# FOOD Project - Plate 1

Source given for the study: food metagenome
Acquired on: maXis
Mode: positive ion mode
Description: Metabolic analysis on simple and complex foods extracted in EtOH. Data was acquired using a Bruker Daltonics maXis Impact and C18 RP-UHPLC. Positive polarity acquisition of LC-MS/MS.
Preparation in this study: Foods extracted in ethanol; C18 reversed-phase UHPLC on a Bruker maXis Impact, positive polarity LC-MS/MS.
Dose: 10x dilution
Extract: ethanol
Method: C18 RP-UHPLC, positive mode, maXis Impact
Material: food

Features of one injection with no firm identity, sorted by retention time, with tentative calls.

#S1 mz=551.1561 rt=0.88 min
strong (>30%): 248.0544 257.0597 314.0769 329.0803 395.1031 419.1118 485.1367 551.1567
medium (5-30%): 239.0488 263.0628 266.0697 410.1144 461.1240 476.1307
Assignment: Losses from the precursor: C5H8O4 to 419.1118. No confident formula. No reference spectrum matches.

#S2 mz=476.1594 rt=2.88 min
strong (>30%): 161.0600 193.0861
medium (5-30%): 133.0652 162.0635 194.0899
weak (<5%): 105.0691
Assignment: Ion formula probably C20H30NO10S+.
Assigned peaks: 105.0691 C8H9+ | 133.0652 C9H9O+ | 161.0600 C10H9O2+ | 193.0861 C11H13O3+

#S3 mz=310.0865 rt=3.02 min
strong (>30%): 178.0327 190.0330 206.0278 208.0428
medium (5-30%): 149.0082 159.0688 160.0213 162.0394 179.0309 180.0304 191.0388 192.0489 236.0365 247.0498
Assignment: C13H16N3O4S+; most likely C13H15N3O4S as [M+H]+. No structure assigned.
Assigned peaks: 159.0688 C10H9NO+• | 160.0213 C9H6NS+ | 178.0327 C9H8NOS+ | 180.0304 C8H6NO4+ | 190.0330 C10H8NOS+ | 192.0489 C10H10NOS+ | 206.0278 C10H8NO2S+ | 208.0428 C10H10NO2S+ | 236.0365 C11H10NO3S+ (C2H6N2O lost)

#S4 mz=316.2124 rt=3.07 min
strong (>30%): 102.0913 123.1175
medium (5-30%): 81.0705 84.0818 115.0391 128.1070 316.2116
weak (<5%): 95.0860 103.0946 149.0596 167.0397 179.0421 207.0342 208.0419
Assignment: C16H30NO5+; most likely C16H29NO5 as [M+H]+. No structure assigned. Class: Fatty Acyls.
Assigned peaks: 81.0705 C6H9+ | 84.0818 C5H10N+ | 102.0913 C5H12NO+ | 115.0391 C5H7O3+ | 123.1175 C9H15+ | 128.1070 C7H14NO+ | 316.2116 C16H30NO5+ (precursor)
Candidates for C16H29NO5 [M+H]+, with the chance of each: COC(=O)CCC(=O)OCCN1C(C)(C)CC(O)CC1(C)C, p=0.11 | CC1(C)CC(OC(=O)CCCC(=O)O)CC(C)(C)N1CCO (in silico), p=0.03 | COC(=O)CCC(=O)OC1CC(C)(C)N(CCO)C(C)(C)C1 (in silico), p=0.03 | something else, p=0.83

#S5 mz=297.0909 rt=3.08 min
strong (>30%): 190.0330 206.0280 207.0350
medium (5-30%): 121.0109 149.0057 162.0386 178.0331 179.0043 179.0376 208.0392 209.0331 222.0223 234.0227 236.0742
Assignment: Losses from the precursor: C3H9NO2 to 206.0280. Formula candidates: C13H17N2O4S+ 0.85. Top candidate: [M+H]+ of C13H16N2O4S. Assuming C13H17N2O4S+: assigned ions: 236.0742 C12H14NO2S+, 234.0227 C11H8NO3S+, 222.0223 C10H8NO3S+, 206.0280 C10H8NO2S+, 190.0330 C10H8NOS+, 178.0331 C9H8NOS+, 149.0057 C8H5OS+, 121.0109 C7H5S+. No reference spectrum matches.

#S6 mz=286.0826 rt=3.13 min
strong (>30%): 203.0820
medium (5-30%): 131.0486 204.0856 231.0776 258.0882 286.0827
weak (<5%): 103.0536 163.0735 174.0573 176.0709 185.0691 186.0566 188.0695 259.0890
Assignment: Losses from the precursor: CO to 258.0882. Formula candidates: C14H12N3O4+ 0.74. Top candidate: [M+H]+ of C14H11N3O4. Assuming C14H12N3O4+: assigned ions: 258.0882 C13H12N3O3+, 231.0776 C12H11N2O3+, 203.0820 C11H11N2O2+, 131.0486 C9H7O+. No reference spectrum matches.

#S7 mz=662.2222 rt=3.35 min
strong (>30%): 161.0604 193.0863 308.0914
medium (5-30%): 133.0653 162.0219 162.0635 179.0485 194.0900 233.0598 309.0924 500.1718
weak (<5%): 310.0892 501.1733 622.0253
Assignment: C27H40N3O14S+; most likely C27H39N3O14S as [M+H]+. No structure assigned.
Assigned peaks: 133.0653 C9H9O+ | 161.0604 C10H9O2+ | 162.0219 C5H8NO3S+ | 193.0863 C11H13O3+
Candidates for C27H39N3O14S [M+H]+, with the chance of each: COc1cc(C=CCSCC(NC(=O)CCC(N)C(=O)O)C(=O)NCC(=O)O)cc(OC)c1OC1OC(CO)C(O)C(O)C1O (in silico), p=0.21 | something else, p=0.79

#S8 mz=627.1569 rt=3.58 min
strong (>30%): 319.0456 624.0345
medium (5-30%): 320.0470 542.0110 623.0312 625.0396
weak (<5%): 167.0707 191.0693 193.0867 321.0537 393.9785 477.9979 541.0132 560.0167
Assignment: The ion is C27H31O17+. Some main peaks are unassigned, so the spectrum may be mixed.

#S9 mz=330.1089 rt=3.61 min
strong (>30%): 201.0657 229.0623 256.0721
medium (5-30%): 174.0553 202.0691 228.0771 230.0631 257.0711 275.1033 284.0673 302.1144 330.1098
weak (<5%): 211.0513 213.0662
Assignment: C16H16N3O5+; most likely C16H15N3O5 as [M+H]+. No structure assigned.
Assigned peaks: 174.0553 C10H8NO2+ | 201.0657 C11H9N2O2+ | 211.0513 C12H7N2O2+ | 213.0662 C12H9N2O2+ | 228.0771 C12H10N3O2+ | 229.0623 C12H9N2O3+ | 256.0721 C13H10N3O3+ (C3H6O2 lost) | 275.1033 C14H15N2O4+ (C2HNO lost) | 284.0673 C14H10N3O4+ (C2H6O lost) | 302.1144 C15H16N3O4+ (CO lost) | 330.1098 C16H16N3O5+ (precursor)
Candidates for C16H15N3O5 [M+H]+, with the chance of each: Pirolate, CCOC(=O)c1nc2nc3cc(OC)c(OC)cc3cc2c(=O)[nH]1, p=0.47 | CCOC(=O)c1nc2nc3c(OC)cc(OC)cc3cc2c(=O)[nH]1, p=0.04 | something else, p=0.49

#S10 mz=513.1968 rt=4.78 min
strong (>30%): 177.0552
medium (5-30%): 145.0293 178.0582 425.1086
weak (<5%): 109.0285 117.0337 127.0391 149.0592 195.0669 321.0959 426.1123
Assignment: C24H33O12+; most likely C24H32O12 as [M+H]+. No structure assigned.
Assigned peaks: 127.0391 C6H7O3+ | 145.0293 C9H5O2+ | 177.0552 C10H9O3+ | 425.1086 C19H21O11+ (C5H12O lost)

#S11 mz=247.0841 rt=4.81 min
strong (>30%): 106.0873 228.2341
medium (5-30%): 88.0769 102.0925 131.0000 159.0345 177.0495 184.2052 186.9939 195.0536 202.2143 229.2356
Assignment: Low-mass fragments fit 106.0873 C4H12NO2+, 102.0925 C5H12NO+. No confident formula. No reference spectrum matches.

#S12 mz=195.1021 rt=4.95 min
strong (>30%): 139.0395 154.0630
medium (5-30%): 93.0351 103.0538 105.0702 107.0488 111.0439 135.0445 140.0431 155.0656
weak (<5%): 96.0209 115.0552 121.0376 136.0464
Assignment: The ion is C11H15O3+. Class: Phenols.
Assigned peaks: 103.0538 C8H7+ (C3H8O3 lost) | 105.0702 C8H9+ (C3H6O3 lost) | 107.0488 C7H7O+ (C4H8O2 lost) | 111.0439 C6H7O2+ (C5H8O lost) | 115.0552 C9H7+ (C2H8O3 lost) | 135.0445 C8H7O2+ (C3H8O lost) | 139.0395 C7H7O3+ (C4H8 lost) | 154.0630 C8H10O3+•

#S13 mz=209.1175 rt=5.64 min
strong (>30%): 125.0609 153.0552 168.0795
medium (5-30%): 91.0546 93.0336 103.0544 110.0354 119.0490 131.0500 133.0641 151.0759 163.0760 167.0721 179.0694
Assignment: The ion is C12H17O3+. Class: Phenol ethers.
Assigned peaks: 91.0546 C7H7+ | 93.0336 C6H5O+ | 103.0544 C8H7+ | 110.0354 C6H6O2+• | 119.0490 C8H7O+ (C4H10O2 lost) | 125.0609 C7H9O2+ (C5H8O lost) | 131.0500 C9H7O+ (C3H10O2 lost) | 133.0641 C9H9O+ (C3H8O2 lost) | 151.0759 C9H11O2+ (C3H6O lost) | 153.0552 C8H9O3+ (C4H8 lost) | 163.0760 C10H11O2+ (C2H6O lost) | 179.0694 C10H11O3+ (C2H6 lost)

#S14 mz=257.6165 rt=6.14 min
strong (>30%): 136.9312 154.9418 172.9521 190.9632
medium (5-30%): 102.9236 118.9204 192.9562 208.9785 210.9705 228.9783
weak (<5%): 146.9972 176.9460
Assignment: Likely inorganic or metal-containing ion.

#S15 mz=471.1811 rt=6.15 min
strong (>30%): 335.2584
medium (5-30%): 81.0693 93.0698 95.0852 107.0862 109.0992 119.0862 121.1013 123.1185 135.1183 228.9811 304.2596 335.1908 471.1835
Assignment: Low-mass fragments fit 121.1013 C9H13+, 119.0862 C9H11+, 107.0862 C8H11+, 95.0852 C7H11+, 93.0698 C7H9+, 81.0693 C6H9+. No confident formula. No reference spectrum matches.

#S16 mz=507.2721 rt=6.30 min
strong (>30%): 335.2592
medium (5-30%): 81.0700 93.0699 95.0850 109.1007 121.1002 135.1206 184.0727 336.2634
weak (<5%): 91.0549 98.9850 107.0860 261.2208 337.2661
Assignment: A weak lead: LPG 18:3, C24H43O9P, [M+H]+.
Assigned peaks: 81.0700 C6H9+ | 91.0549 C7H7+ | 93.0699 C7H9+ | 95.0850 C7H11+ | 98.9850 H4O4P+ | 109.1007 C8H13+ | 121.1002 C9H13+ | 261.2208 C18H29O+ | 335.2592 C21H35O3+

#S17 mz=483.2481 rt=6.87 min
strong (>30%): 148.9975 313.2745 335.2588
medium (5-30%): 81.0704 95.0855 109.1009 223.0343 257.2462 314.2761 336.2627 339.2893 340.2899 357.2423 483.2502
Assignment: C23H41NaO7P+; most likely C23H41O7P as [M+Na]+. No structure assigned. Class: Glycerophospholipids.
Assigned peaks: 81.0704 C6H9+ | 95.0855 C7H11+ | 109.1009 C8H13+ | 148.9975 C2H7NaO4P+ | 223.0343 C5H13NaO6P+ | 257.2462 C16H33O2+ | 313.2745 C19H37O3+ | 335.2588 C21H35O3+ | 483.2502 C23H41NaO7P+ (precursor)
Candidates for C23H41O7P [M+Na]+, with the chance of each: CCC=CCC=CCC=CCCCCCCCC(=O)OCC(O)COP(=O)(O)OCC, p=0.49 | something else, p=0.51

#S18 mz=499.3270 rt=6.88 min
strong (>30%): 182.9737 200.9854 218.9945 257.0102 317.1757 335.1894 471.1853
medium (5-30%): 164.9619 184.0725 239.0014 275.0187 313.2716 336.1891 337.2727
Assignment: Losses from the precursor: C6H10O5 to 337.2727. No confident formula. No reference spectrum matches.

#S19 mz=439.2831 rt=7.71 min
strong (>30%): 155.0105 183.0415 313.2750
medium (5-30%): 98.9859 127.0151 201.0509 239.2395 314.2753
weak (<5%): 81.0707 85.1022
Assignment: Tentatively CCCCCCCCCCCCCCCC(=O)OCC(O)COP(=O)(O)OCC or a related isomer (C21H43O7P, [M+H]+). Class: Glycerophospholipids.
Assigned peaks: 127.0151 C2H8O4P+ | 155.0105 C3H8O5P+ | 183.0415 C5H12O5P+ | 313.2750 C19H37O3+
Candidates for C21H43O7P [M+H]+, with the chance of each: CCCCCCCCCCCCCCCC(=O)OCC(O)COP(=O)(O)OCC, p=0.69 | CCCCCCCCCCCCCCCC(=O)OCC(O)COP(=O)(OC)OC, p=0.07 | something else, p=0.24

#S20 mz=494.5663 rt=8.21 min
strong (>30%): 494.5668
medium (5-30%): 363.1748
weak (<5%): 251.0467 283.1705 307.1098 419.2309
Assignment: Ion formula probably C34H72N+.

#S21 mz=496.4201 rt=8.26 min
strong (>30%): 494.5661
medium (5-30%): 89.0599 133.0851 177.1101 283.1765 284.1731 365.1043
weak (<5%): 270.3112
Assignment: Ion formula probably C26H58NO7+. This scan alone may not settle the call. Some main peaks are unassigned, so the spectrum may be mixed.

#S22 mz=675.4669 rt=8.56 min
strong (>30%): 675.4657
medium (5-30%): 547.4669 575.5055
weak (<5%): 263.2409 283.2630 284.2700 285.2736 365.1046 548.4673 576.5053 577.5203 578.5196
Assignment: The ion is C34H68NaO11+. This ion alone may not settle the call.

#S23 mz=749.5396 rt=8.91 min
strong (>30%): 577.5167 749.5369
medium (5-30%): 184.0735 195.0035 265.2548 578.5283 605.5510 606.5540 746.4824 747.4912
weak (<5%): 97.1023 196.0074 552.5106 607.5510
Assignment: C40H78O10P+; most likely C40H77O10P as [M+H]+. No structure assigned. Class: Glycerophospholipids.
Assigned peaks: 97.1023 C7H13+ | 184.0735 C9H12O4+• | 577.5167 C37H69O4+ | 605.5510 C39H73O4+ | 749.5369 C40H78O10P+ (precursor)

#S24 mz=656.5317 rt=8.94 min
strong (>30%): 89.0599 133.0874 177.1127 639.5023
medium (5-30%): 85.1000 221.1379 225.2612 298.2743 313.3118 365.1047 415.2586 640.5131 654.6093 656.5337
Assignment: The ion is C34H74NO10+.
Assigned peaks: 298.2743 C18H36NO2+ | 313.3118 C20H41O2+ | 639.5023 C34H71O10+ (NH3 lost) | 656.5337 C34H74NO10+ (precursor)

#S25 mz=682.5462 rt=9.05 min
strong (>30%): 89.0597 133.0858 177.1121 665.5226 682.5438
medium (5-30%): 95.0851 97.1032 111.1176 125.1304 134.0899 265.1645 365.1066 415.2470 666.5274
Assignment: Tentatively CCCCCCCCC=CCCCCCCCCOCCOCCOCCOCCOCCOCCOCCOCCOCCO or a related isomer (C36H72O10, [M+NH4]+).
Assigned peaks: 95.0851 C7H11+ | 111.1176 C8H15+ | 265.1645 C12H25O6+ | 665.5226 C36H73O10+ (NH3 lost) | 682.5438 C36H76NO10+ (precursor)
Candidates for C36H72O10 [M+NH4]+, with the chance of each: CCCCCCCCC=CCCCCCCCCOCCOCCOCCOCCOCCOCCOCCOCCOCCO, p=0.55 | something else, p=0.45

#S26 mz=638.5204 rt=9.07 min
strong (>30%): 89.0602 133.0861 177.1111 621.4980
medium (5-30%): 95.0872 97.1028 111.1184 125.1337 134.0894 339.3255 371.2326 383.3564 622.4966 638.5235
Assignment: Tentatively CCCCCCCCC=CCCCCCCCCOCCOCCOCCOCCOCCOCCOCCOCCO or a related isomer (C34H68O9, [M+NH4]+).
Assigned peaks: 339.3255 C22H43O2+ | 621.4980 C34H69O9+ (NH3 lost) | 638.5235 C34H72NO9+ (precursor)
Candidates for C34H68O9 [M+NH4]+, with the chance of each: CCCCCCCCC=CCCCCCCCCOCCOCCOCCOCCOCCOCCOCCOCCO, p=0.54 | CCCCCCCCC=CCCCCCCCCC(O)COCCOCCOCCOCCOCCOCCOCCO, p=0.14 | something else, p=0.32

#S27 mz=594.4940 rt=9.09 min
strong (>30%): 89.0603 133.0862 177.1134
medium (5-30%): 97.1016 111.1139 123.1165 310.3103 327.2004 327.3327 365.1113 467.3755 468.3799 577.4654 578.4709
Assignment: Tentatively CCCCCCCCC=CCCCCCCCCOCCOCCOCCOCCOCCOCCOCCO or a related isomer (C32H64O8, [M+NH4]+). Class: Organooxygen compounds.
Assigned peaks: 97.1016 C7H13+ | 123.1165 C9H15+ | 310.3103 C20H40NO+ | 327.2004 C14H31O8+ | 577.4654 C32H65O8+ (NH3 lost)
Candidates for C32H64O8 [M+NH4]+, with the chance of each: CCCCCCCCC=CCCCCCCCCOCCOCCOCCOCCOCCOCCOCCO, p=0.53 | something else, p=0.47

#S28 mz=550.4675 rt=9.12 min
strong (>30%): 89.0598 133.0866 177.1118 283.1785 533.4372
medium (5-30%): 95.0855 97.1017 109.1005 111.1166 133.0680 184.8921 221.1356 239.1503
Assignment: Tentatively CCCCCCCCC=CCCCCCCCCOCCOCCOCCOCCOCCOCCO or a related isomer (C30H60O7, [M+NH4]+). Class: Organooxygen compounds.
Assigned peaks: 95.0855 C7H11+ | 97.1017 C7H13+ | 109.1005 C8H13+ | 111.1166 C8H15+ | 239.1503 C10H23O6+
Candidates for C30H60O7 [M+NH4]+, with the chance of each: CCCCCCCCC=CCCCCCCCCOCCOCCOCCOCCOCCOCCO, p=0.55 | something else, p=0.45

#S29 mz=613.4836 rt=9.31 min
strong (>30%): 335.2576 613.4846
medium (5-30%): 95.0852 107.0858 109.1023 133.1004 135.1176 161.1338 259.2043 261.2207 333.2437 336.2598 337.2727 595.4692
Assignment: C39H65O5+; most likely C39H64O5 as [M+H]+. No structure assigned. Class: Glycerolipids.
Assigned peaks: 95.0852 C7H11+ | 107.0858 C8H11+ | 109.1023 C8H13+ | 133.1004 C10H13+ | 135.1176 C10H15+ | 259.2043 C18H27O+ | 261.2207 C18H29O+ | 333.2437 C21H33O3+ | 335.2576 C21H35O3+ | 337.2727 C21H37O3+ | 595.4692 C39H63O4+ (H2O lost) | 613.4846 C39H65O5+ (precursor)

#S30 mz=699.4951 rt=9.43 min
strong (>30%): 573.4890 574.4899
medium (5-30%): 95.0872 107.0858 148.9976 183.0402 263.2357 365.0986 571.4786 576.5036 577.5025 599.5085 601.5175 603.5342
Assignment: Tentatively CCCCCC=CCC=CCCCCCCCC(=O)OC(COC(=O)CCCCCCCC=CCCCCCC)COP(=O)(O)OCC or a related isomer (C39H71O8P, [M+H]+). Class: Glycerophospholipids.
Assigned peaks: 107.0858 C8H11+ | 263.2357 C18H31O+ | 573.4890 C37H65O4+ | 601.5175 C39H69O4+ (H3PO4 lost) | 603.5342 C39H71O4+ (HO4P lost)
Candidates for C39H71O8P [M+H]+, with the chance of each: CCCCCC=CCC=CCCCCCCCC(=O)OC(COC(=O)CCCCCCCC=CCCCCCC)COP(=O)(O)OCC, p=0.52 | CCC=CCC=CCC=CCCCCCCCCCC(=O)OC(COC(=O)CCCCCCCCCCCCC)COP(=O)(O)OCC, p=0.04 | CCCC=CCC=CCCCCCCCC(=O)OC(COC(=O)CCCCCCCC=CCCCCCCCC)COP(=O)(O)OCC, p=0.03 | something else, p=0.41
